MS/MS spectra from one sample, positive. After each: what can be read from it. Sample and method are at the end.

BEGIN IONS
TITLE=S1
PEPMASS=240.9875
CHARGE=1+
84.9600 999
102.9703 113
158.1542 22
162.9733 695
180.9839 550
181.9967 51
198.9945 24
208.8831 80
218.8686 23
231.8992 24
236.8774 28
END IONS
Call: Likely inorganic or metal-containing ion. RT = 184 s

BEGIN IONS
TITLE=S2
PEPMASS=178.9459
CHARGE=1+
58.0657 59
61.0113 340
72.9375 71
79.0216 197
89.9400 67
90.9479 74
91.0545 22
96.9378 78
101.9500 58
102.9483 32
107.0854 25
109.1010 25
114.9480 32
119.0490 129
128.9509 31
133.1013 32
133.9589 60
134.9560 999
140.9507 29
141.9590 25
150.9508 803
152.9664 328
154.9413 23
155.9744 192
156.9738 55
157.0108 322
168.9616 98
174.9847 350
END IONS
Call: Likely inorganic or metal-containing ion. RT = 184 s

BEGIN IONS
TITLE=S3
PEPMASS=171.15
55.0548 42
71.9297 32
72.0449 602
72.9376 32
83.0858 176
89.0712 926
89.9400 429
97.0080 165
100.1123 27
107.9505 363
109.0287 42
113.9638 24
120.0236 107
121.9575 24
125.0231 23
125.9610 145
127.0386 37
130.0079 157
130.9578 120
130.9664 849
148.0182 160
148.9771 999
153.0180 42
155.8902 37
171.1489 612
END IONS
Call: Fragments with one fitting formula: 89.0712 C3H9N2O+, 83.0858 C6H11+, 72.0449 C3H6NO+. RT = 184 s

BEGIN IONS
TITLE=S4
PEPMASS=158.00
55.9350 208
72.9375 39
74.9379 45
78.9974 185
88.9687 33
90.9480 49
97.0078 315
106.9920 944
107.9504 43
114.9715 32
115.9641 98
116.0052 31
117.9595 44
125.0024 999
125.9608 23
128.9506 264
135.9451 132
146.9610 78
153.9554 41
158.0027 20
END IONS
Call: Likely inorganic or metal-containing ion. RT = 185 s

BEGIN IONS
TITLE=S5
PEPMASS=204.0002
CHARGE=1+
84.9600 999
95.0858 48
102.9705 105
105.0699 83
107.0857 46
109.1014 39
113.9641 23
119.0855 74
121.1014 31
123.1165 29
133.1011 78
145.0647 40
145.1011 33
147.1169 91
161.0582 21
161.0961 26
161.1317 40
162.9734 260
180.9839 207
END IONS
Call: Likely inorganic or metal-containing ion. RT = 185 s

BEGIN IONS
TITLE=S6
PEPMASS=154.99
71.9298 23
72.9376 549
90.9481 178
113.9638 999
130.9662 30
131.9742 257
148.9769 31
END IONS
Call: Likely inorganic or metal-containing ion. RT = 186 s

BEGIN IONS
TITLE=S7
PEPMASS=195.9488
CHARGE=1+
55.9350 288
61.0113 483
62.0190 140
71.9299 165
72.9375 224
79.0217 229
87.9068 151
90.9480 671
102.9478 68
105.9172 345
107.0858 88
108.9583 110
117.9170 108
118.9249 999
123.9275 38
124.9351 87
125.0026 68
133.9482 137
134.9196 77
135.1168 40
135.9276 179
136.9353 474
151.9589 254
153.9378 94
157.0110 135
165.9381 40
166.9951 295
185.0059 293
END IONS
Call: Likely inorganic or metal-containing ion. RT = 186 s

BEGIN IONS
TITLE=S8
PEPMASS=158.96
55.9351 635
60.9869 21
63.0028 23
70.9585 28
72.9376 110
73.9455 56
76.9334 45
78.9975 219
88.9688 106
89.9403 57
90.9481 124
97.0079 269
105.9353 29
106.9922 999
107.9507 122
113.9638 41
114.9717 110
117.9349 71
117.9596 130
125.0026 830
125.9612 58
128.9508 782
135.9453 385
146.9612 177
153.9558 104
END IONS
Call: Likely inorganic or metal-containing ion. RT = 187 s

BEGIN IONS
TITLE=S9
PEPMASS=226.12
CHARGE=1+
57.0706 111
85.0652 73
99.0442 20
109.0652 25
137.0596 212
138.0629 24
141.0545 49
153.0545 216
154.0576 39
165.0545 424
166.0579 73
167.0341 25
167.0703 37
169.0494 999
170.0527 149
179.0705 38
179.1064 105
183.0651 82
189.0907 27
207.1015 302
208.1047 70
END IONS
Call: Fragments with one fitting formula: 153.0545 C8H9O3+, 85.0652 C5H9O+, 57.0706 C4H9+. RT = 187 s

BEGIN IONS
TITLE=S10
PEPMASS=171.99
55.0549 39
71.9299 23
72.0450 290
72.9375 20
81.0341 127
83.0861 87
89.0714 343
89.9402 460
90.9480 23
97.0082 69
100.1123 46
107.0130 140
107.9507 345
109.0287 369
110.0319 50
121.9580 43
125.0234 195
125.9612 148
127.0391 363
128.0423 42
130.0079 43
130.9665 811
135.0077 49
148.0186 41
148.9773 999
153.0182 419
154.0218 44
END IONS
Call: Likely inorganic or metal-containing ion. RT = 187 s

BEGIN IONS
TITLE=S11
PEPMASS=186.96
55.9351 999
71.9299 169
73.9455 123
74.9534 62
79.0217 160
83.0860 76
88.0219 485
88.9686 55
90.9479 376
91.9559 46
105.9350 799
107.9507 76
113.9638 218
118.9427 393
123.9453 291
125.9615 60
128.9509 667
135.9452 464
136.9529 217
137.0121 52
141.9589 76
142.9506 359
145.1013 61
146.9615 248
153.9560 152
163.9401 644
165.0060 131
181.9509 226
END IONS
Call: Likely inorganic or metal-containing ion. RT = 188 s

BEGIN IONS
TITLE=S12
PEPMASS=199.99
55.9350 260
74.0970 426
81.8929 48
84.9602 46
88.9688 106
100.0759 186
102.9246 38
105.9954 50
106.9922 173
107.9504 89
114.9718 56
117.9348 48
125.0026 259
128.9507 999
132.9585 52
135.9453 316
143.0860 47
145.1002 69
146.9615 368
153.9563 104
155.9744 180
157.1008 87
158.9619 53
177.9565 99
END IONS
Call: Likely iron adduct ion: FeC4H13O3Cl+. RT = 188 s

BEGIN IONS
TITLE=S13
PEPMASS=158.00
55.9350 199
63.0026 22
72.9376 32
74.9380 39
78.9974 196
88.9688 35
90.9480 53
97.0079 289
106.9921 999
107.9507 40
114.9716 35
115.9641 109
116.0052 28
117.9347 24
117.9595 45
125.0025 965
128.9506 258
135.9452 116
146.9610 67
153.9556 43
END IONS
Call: Likely inorganic or metal-containing ion. RT = 188 s

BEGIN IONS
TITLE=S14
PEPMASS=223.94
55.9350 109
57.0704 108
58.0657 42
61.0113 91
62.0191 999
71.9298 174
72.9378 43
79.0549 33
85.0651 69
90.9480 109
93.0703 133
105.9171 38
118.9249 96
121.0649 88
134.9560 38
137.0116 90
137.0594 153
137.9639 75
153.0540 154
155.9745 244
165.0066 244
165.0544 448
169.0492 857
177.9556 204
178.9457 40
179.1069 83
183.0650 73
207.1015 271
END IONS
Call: No confident match or formula. RT = 188 s

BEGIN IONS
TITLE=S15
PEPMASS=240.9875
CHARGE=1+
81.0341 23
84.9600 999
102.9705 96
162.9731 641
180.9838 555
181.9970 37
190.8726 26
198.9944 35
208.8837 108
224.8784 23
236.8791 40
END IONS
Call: Likely inorganic or metal-containing ion. RT = 189 s

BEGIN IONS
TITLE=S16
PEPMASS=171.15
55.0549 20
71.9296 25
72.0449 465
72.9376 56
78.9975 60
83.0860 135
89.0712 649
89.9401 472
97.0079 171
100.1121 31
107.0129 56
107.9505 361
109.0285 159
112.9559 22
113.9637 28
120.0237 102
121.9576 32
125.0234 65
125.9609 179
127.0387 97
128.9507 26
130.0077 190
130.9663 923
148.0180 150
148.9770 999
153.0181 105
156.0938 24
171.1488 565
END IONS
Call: Fragments with one fitting formula: 89.0712 C3H9N2O+, 83.0860 C6H11+, 72.0449 C3H6NO+. RT = 189 s

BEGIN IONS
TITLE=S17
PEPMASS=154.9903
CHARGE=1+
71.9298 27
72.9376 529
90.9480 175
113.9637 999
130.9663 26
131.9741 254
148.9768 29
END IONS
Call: Likely inorganic or metal-containing ion. RT = 189 s

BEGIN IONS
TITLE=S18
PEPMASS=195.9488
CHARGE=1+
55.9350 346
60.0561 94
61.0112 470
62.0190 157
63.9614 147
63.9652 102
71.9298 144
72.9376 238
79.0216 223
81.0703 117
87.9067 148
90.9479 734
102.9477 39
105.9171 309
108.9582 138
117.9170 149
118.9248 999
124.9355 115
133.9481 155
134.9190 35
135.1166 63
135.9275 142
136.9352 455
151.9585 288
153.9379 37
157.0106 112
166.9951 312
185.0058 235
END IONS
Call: Likely inorganic or metal-containing ion. RT = 189 s

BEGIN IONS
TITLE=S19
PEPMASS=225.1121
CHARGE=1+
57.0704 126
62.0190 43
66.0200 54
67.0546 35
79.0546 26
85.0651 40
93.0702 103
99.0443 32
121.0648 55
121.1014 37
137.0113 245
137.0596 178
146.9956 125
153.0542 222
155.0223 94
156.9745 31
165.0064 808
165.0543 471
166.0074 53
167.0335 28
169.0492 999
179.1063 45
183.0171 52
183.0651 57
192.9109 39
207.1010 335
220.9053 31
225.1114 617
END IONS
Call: Fragments with one fitting formula: 121.0648 C8H9O+, 93.0702 C7H9+, 57.0704 C4H9+. RT = 190 s

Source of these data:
Source: Euphorbiaceae
Instrument: Q-Exactive Plus
Preparation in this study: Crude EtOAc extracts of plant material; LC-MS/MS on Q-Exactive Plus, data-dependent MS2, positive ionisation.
Material: plant crude extract
Extract: ethyl acetate
Setting: New Caledonia
Method: Q-Exactive Plus, ddMS2, positive mode
Dataset: New Caledonian Euphorbiaceae part2
